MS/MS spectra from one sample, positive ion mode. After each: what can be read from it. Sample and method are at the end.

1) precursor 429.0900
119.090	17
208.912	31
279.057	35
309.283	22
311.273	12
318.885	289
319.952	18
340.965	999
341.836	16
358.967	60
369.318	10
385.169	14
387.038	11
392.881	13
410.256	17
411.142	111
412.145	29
Likely siloxane background ion. A better scan would help confirm this. (p = 0.93). RT = 2.7 min

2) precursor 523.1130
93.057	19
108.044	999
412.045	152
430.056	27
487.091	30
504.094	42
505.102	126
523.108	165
Neutral losses: H2O to 505.102. Ranked ion formulas (unconfirmed): C29H19N2O8+ (100% of fragment height). RT = 2.7 min

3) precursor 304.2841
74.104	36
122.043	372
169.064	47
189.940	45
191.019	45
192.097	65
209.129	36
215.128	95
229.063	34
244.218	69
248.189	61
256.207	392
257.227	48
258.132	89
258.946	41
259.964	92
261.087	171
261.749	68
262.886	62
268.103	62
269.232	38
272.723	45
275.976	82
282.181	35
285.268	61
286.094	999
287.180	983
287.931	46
The ion is C17H38NO3+. A better scan would help confirm this. Much of the strong signal is not assigned to this ion. RT = 2.8 min

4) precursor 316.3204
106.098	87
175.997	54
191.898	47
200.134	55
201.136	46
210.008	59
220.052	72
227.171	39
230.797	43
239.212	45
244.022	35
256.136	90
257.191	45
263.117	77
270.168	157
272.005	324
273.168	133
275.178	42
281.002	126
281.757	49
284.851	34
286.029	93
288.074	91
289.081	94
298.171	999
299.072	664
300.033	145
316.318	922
Ion formula probably C19H42NO2+. Much of the strong signal is not assigned to this ion. RT = 2.9 min

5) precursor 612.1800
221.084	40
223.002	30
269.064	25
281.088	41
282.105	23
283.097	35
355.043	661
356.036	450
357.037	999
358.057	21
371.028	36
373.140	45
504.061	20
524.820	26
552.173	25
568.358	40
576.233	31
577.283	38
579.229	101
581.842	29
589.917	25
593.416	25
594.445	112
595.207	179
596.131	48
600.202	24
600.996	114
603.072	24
Likely siloxane background ion. A better scan would help confirm this. (p = 0.81). RT = 3.1 min

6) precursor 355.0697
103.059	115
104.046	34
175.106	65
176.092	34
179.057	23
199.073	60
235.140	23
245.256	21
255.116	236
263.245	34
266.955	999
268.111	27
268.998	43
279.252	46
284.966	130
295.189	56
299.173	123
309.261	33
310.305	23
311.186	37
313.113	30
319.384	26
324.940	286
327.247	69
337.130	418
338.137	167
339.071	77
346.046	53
Likely siloxane background ion. A better scan would help confirm this. (p = 0.93). RT = 3.2 min

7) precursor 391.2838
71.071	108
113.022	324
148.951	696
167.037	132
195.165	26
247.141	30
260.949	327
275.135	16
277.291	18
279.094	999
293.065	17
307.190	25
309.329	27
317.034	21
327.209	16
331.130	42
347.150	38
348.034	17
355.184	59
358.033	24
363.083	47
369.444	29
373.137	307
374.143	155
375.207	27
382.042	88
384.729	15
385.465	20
Ion formula probably C24H39O4+. Much of the strong signal is not assigned to this ion. RT = 3.3 min

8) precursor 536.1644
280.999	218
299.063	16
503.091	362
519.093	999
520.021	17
Likely siloxane background ion. A better scan would help confirm this. (p = 0.93). RT = 3.4 min

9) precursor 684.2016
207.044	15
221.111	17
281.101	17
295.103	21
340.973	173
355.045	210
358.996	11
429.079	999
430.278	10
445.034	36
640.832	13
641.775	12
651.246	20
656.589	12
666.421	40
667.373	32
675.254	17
Likely siloxane background ion. A better scan would help confirm this. (p = 0.93). RT = 3.6 min

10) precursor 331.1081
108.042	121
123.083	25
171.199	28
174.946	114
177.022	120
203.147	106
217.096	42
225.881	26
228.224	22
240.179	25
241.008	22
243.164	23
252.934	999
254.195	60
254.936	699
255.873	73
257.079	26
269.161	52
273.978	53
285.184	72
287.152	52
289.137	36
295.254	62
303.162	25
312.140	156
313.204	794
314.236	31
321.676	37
Ion formula probably C20H15N2O3+. A better scan would help confirm this. Much of the strong signal is not assigned to this ion. RT = 3.8 min

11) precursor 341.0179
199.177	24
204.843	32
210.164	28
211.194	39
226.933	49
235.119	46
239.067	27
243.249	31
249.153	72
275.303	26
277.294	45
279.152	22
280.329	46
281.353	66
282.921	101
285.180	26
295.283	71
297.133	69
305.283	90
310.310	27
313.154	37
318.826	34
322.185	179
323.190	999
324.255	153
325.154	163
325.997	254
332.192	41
Likely inorganic or metal-containing ion. A better scan would help confirm this. (p = 0.78). RT = 3.8 min

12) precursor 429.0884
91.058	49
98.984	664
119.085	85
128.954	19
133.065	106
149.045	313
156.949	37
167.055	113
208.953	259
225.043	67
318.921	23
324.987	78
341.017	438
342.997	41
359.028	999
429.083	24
Likely siloxane background ion. (p = 0.95). RT = 3.9 min

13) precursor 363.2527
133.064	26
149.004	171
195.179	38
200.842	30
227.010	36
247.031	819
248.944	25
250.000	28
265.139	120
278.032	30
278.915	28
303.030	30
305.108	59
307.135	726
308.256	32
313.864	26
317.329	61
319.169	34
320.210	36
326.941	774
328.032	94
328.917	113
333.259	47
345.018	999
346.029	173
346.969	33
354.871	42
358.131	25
Ion formula probably C22H35O4+. A better scan would help confirm this. Much of the strong signal is not assigned to this ion. RT = 3.9 min

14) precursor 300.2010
103.040	54
133.086	999	C6H13O3+
134.158	55
156.949	149
164.919	163
177.112	250
180.102	52
223.061	82
239.147	87	C10H23O6+ loss of C2H7NO
283.070	104
283.175	576	C12H27O7+ loss of NH3
300.200	270	C12H30NO7+ precursor
[M+NH4]+ of C12H26O7; best candidate, uncertain: Hexaethylene glycol, OCCOCCOCCOCCOCCOCCO. A better scan would help confirm this. (p = 0.57). RT = 4.0 min.
Possible structures for C12H26O7 [M+NH4]+ (probability): 0.57 Hexaethylene glycol, OCCOCCOCCOCCOCCOCCO; 0.43 none of these

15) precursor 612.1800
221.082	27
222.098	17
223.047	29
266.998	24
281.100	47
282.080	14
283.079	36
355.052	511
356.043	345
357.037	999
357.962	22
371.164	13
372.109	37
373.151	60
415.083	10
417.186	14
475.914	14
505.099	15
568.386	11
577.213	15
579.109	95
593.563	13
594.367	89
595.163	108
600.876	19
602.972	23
Likely siloxane background ion. A better scan would help confirm this. (p = 0.93). RT = 4.1 min

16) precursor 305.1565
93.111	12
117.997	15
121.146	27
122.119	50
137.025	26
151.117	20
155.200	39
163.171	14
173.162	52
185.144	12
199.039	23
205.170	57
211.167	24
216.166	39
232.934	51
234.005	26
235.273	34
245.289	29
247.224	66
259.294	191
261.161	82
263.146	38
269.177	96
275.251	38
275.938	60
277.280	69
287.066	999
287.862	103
Ion formula probably C12H26NaO7+. This ion alone may not settle the call. Much of the strong signal is not assigned to this ion. RT = 4.2 min

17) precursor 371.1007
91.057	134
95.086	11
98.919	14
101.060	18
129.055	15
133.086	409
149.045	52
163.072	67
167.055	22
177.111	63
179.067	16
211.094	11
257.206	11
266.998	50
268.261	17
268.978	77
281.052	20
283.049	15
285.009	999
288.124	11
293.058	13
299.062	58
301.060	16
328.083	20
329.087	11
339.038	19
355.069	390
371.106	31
Likely siloxane background ion. A better scan would help confirm this. (p = 0.93). RT = 4.2 min

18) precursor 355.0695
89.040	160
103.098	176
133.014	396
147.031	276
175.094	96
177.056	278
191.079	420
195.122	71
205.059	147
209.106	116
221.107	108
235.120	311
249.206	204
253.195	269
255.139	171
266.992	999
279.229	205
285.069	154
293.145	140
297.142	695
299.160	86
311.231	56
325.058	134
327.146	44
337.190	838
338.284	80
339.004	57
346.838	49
Likely siloxane background ion. A better scan would help confirm this. (p = 0.93). RT = 4.3 min

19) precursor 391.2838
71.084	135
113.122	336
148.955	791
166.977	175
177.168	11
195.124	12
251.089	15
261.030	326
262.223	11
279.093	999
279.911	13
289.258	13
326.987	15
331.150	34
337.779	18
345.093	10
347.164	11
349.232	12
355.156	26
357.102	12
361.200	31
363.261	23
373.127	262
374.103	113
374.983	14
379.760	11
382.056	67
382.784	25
Ion formula probably C24H39O4+. A better scan would help confirm this. Much of the strong signal is not assigned to this ion. RT = 4.3 min

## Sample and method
Organism or sample type: Homo sapiens
Acquired on: LTQ Orbitrap Velos
Preparation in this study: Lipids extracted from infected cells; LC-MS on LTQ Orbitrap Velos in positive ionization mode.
Dose: MOI 5
Material: cells
Time: 12 h post-infection
Method: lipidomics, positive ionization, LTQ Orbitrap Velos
Treatment: icSARS-CoV infection
Strain: 2B4
Data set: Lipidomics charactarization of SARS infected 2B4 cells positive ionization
Keywords: proteomics
